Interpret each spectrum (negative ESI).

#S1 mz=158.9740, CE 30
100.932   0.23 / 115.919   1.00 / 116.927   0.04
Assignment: Likely inorganic or metal-containing ion. Estimated probability 0.80. RT 11.6 min.

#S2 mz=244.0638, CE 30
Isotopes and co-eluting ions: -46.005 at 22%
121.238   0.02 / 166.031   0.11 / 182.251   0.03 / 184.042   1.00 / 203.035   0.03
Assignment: Composition C10H14NO4S-; not identified further. This scan alone may not settle the call. Estimated probability 0.92. RT 12.1 min.
Peaks:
- m/z 166.031 C8H8NOS- (C2H6O3 lost)
- m/z 184.042 C8H10NO2S- (C2H4O2 lost)

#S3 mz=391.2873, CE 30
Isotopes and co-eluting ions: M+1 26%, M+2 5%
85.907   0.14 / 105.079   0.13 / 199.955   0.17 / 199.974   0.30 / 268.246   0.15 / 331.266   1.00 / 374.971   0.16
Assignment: Best ion formula, uncertain: C21H43O4S-. This scan alone may not settle the call. RT 11.8 min.

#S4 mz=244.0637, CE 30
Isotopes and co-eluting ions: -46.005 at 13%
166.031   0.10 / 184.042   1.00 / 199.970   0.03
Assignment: Best ion formula, uncertain: C10H14NO4S-. This scan alone may not settle the call. Estimated probability 0.89. RT 11.8 min.
Peaks:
- m/z 166.031 C8H8NOS- (C2H6O3 lost)
- m/z 184.042 C8H10NO2S- (C2H4O2 lost)

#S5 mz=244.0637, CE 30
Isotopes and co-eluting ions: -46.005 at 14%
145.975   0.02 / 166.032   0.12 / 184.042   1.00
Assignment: Best ion formula, uncertain: C10H14NO4S-. This scan alone may not settle the call. Estimated probability 0.86. RT 12.1 min.
Peaks:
- m/z 166.032 C8H8NOS- (C2H6O3 lost)
- m/z 184.042 C8H10NO2S- (C2H4O2 lost)

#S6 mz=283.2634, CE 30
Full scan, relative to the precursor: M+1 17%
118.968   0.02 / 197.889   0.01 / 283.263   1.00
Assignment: Composition C18H35O2-; not identified further. This scan alone may not settle the call. RT 12.2 min.

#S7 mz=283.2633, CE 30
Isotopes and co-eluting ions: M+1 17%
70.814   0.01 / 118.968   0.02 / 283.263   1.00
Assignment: Composition C18H35O2-; not identified further. This scan alone may not settle the call. RT 12.1 min.

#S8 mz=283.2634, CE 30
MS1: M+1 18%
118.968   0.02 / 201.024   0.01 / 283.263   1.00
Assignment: Best ion formula, uncertain: C18H35O2-. RT 11.8 min.

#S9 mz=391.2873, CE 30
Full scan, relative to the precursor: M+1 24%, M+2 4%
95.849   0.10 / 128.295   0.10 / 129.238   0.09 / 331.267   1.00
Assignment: Best ion formula, uncertain: C21H43O4S-. This scan alone may not settle the call. RT 11.8 min.

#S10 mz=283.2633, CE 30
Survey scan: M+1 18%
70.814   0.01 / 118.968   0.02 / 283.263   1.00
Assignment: Composition C18H35O2-; not identified further. This scan alone may not settle the call. RT 12.1 min.

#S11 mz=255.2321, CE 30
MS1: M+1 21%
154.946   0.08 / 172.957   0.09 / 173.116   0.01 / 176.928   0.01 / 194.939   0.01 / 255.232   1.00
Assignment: Best ion formula, uncertain: C16H31O2-. RT 11.8 min.

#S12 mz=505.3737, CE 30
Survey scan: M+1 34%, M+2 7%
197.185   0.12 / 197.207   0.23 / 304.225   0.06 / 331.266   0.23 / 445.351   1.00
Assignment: Best ion formula, uncertain: C27H53O8-. Estimated probability 0.86. RT 11.8 min.
Peaks:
- m/z 445.351 C25H49O6- (C2H4O2 lost)

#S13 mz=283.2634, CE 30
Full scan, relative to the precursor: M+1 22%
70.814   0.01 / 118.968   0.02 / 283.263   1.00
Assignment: Composition C18H35O2-; not identified further. This scan alone may not settle the call. RT 12.1 min.

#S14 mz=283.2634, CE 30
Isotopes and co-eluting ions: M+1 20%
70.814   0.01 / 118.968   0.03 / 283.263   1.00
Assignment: Composition C18H35O2-; not identified further. This scan alone may not settle the call. RT 12.0 min.

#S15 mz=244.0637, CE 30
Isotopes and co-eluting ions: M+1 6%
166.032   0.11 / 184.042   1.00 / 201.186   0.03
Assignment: Best ion formula, uncertain: C10H14NO4S-. This scan alone may not settle the call. Estimated probability 0.89. RT 11.8 min.
Peaks:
- m/z 166.032 C8H8NOS- (C2H6O3 lost)
- m/z 184.042 C8H10NO2S- (C2H4O2 lost)

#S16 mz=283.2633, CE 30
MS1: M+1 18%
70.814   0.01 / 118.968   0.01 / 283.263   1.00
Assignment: Composition C18H35O2-; not identified further. This scan alone may not settle the call. RT 11.8 min.

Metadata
Source: Homo sapiens
Acquired on: Thermo Q Exactive Plus Orbitrap
Study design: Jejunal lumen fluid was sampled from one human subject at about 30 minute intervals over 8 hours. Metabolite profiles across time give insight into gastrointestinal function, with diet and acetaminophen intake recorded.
Material: jejunum lumen supernatant
Method: CSH, negative mode
Time: time point 16
Sample metadata: factor: Time point 16
Study: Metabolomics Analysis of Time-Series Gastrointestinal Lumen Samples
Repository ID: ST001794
